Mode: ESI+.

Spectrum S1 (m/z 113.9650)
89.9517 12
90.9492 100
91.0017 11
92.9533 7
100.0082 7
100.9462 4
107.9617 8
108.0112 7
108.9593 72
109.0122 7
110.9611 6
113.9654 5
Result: Probably not a sample metabolite as such: iron adduct ion, FeC2H4NO+. (p = 0.96). It comes off at 3.5 min.

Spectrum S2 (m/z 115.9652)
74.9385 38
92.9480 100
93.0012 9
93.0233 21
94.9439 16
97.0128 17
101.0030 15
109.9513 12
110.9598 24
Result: Probably not a sample metabolite as such: nickel adduct ion, NiC2H4NO+. (p = 0.61). It comes off at 3.6 min.

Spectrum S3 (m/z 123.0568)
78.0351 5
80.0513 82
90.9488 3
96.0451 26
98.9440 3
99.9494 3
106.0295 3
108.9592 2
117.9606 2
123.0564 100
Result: Losses from the precursor: HCN to 96.0451, HNCO to 80.0513. It comes off at 3.6 min.

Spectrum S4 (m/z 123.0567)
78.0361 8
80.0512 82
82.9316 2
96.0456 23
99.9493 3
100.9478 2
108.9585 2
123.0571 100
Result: Losses from the precursor: HCN to 96.0456, HNCO to 80.0512, CH3NO to 78.0361. It comes off at 3.7 min.

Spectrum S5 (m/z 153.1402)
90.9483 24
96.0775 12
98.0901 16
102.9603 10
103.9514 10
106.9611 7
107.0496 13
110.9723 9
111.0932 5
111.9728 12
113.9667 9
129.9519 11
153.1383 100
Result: Ion formula probably C9H17N2+. A better scan would help confirm this. It comes off at 3.7 min.

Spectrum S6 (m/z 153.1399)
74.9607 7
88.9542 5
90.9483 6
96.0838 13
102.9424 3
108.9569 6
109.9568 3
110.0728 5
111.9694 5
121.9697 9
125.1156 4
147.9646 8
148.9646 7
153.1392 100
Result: Ion formula C9H17N2+; adduct and structure open. A better scan would help confirm this. It comes off at 3.8 min.

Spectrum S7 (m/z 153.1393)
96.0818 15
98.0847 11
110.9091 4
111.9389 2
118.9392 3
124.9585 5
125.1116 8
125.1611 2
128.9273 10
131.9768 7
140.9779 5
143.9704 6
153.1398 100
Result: Ion formula C9H17N2+; adduct and structure open. It comes off at 3.9 min.

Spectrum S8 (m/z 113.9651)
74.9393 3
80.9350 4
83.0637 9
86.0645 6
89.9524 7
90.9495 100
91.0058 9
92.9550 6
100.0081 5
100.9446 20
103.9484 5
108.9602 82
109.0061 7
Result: Probably not a sample metabolite as such: iron adduct ion, FeC2H4NO+. (p = 0.96). It comes off at 4.0 min.

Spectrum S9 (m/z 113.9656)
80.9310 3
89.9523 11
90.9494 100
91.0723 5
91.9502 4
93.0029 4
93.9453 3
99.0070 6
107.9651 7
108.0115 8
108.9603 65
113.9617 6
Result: Probably not a sample metabolite as such: iron adduct ion, FeC2H4NO+. (p = 0.96). It comes off at 4.0 min.

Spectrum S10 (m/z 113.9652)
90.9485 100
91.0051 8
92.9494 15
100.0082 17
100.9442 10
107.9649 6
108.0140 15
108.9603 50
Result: Probably not a sample metabolite as such: iron adduct ion, FeC2H4NO+. (p = 0.96). It comes off at 4.0 min.

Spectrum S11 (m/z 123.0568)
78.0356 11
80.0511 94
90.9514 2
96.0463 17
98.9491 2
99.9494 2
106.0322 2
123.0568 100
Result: Losses from the precursor: HCN to 96.0463, HNCO to 80.0511, CH3NO to 78.0356. It comes off at 4.2 min.

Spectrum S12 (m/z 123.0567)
78.0360 7
80.0509 92 C5H6N+ (HNCO lost)
81.0532 3
90.9486 3
96.0456 30 C5H6NO+ (HCN lost)
98.9492 3
100.9507 3
105.0446 3
106.0318 4
108.9584 3
123.0565 100 precursor
Result: Likely Nicotinamide, NC(=O)c1cccnc1 (C6H6N2O, [M+H]+). Likely class: Pyridines and derivatives. (p = 0.89). It comes off at 4.2 min.
Possible structures for C6H6N2O [M+H]+ (probability): 0.89 Nicotinamide, NC(=O)c1cccnc1; 0.11 other

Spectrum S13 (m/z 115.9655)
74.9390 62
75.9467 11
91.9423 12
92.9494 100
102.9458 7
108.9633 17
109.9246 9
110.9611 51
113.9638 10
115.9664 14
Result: Reads as inorganic or metal-containing ion. (p = 0.80). It comes off at 4.2 min.

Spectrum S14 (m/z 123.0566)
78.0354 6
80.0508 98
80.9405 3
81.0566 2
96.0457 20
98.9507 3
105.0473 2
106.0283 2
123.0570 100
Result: Losses from the precursor: HCN to 96.0457, HNCO to 80.0508. Candidate ion formulas, none certain: C6H7N2O+ (68% of fragment height). If right, neutral C6H6N2O, [M+H]+. If C6H7N2O+: peaks explained: 96.0457 C5H6NO+, 80.0508 C5H6N+, 78.0354 C5H4N+. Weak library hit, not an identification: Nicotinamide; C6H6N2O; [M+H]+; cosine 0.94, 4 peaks. It comes off at 4.2 min.

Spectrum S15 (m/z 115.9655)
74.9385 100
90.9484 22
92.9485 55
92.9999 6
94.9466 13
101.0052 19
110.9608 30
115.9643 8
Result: Reads as inorganic or metal-containing ion. (p = 0.80). It comes off at 4.2 min.

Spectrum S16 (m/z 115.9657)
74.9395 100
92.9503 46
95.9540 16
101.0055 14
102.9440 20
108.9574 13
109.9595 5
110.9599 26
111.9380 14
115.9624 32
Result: Reads as inorganic or metal-containing ion. (p = 0.80). It comes off at 4.2 min.

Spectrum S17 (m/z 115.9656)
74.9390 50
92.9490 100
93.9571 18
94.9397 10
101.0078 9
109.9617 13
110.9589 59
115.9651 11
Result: Reads as inorganic or metal-containing ion. (p = 0.80). It comes off at 4.4 min.

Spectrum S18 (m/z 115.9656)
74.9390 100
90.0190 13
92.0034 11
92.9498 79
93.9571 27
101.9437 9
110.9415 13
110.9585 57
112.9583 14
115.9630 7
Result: Reads as inorganic or metal-containing ion. (p = 0.80). It comes off at 4.4 min.

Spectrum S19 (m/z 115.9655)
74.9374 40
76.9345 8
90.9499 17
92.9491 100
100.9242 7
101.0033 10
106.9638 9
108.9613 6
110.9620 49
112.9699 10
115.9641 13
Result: Reads as inorganic or metal-containing ion. (p = 0.80). It comes off at 4.4 min.

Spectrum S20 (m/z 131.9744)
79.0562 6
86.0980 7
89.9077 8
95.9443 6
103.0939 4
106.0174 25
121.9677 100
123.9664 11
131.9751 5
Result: Reads as inorganic or metal-containing ion. A better scan would help confirm this. (p = 0.71). It comes off at 4.5 min.

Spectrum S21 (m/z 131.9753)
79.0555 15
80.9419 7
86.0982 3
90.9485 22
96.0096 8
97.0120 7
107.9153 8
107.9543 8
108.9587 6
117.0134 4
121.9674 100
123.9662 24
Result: Reads as inorganic or metal-containing ion. A better scan would help confirm this. (p = 0.76). It comes off at 4.5 min.

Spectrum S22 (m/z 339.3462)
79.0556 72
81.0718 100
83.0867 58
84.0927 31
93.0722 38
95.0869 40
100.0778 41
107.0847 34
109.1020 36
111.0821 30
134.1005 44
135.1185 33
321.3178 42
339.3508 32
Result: Ion formula probably C22H44NO+. What was isolated is the M+1 isotope of that ion. It comes off at 4.5 min.

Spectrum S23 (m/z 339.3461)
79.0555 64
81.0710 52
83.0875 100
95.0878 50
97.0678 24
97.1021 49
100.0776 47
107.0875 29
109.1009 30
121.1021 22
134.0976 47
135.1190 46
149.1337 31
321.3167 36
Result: Ion formula probably C22H44NO+. What was isolated is the M+1 isotope of that ion. It comes off at 4.5 min.

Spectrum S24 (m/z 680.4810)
147.1174 16 C11H15+
184.0745 13
251.0497 27
307.1154 13
327.0800 71
383.1438 50 C22H24O4P+
439.2057 66 C26H32O4P+
440.2101 24
495.2675 100 C30H40O4P+ (C12H27N lost)
496.2708 30
551.3265 45 C34H48O4P+ (C8H19N lost)
552.3384 17
607.4003 20
663.4515 25 C42H64O4P+ (NH3 lost)
Result: [M+NH4]+ of C42H63O4P; a weak lead is Tris(2,4-di-tert-butylphenyl)phosphate, CC(C)(C)c1ccc(OP(=O)(Oc2ccc(C(C)(C)C)cc2C(C)(C)C)Oc2ccc(C(C)(C)C)cc2C(C)(C)C)c(C(C)(C)C)c1 or something close to it. Likely class: Organic phosphoric acids and derivatives. (p = 0.68). It comes off at 4.6 min.
Possible structures for C42H63O4P [M+NH4]+ (probability): 0.34 Tris(2,4-di-tert-butylphenyl)phosphate, CC(C)(C)c1ccc(OP(=O)(Oc2ccc(C(C)(C)C)cc2C(C)(C)C)Oc2ccc(C(C)(C)C)cc2C(C)(C)C)c(C(C)(C)C)c1; 0.66 other

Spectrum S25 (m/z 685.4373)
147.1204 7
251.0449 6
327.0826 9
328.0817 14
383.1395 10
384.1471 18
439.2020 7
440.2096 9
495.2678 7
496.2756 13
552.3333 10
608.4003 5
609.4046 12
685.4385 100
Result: Likely Tris(2,4-di-tert-butylphenyl)phosphate, CC(C)(C)c1ccc(OP(=O)(Oc2ccc(C(C)(C)C)cc2C(C)(C)C)Oc2ccc(C(C)(C)C)cc2C(C)(C)C)c(C(C)(C)C)c1 (C42H63O4P, [M+Na]+). (p = 0.74). It comes off at 4.7 min.
Possible structures for C42H63O4P [M+Na]+ (probability): 0.74 Tris(2,4-di-tert-butylphenyl)phosphate, CC(C)(C)c1ccc(OP(=O)(Oc2ccc(C(C)(C)C)cc2C(C)(C)C)Oc2ccc(C(C)(C)C)cc2C(C)(C)C)c(C(C)(C)C)c1; 0.26 other

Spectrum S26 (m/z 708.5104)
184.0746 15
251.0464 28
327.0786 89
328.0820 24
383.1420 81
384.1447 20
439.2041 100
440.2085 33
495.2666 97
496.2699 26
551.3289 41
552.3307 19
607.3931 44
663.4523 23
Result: Losses from the precursor: C2H7N to 663.4523. It comes off at 4.7 min.

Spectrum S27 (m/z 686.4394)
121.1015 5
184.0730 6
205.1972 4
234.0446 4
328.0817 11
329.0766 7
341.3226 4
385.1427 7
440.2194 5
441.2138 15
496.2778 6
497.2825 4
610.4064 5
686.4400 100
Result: Unassigned. It comes off at 4.7 min.

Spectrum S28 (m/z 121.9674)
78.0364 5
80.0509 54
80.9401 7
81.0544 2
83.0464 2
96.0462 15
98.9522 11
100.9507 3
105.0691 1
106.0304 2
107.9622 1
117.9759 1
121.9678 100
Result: Reads as inorganic or metal-containing ion. A better scan would help confirm this. (p = 0.67). It comes off at 4.7 min.

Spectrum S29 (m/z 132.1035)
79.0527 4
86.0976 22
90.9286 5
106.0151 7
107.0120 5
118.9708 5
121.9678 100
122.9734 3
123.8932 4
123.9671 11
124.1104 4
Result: Losses from the precursor: CH2O2 to 86.0976. It comes off at 4.7 min.

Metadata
Acquired on: maXis
Sample: run type: blank
Study: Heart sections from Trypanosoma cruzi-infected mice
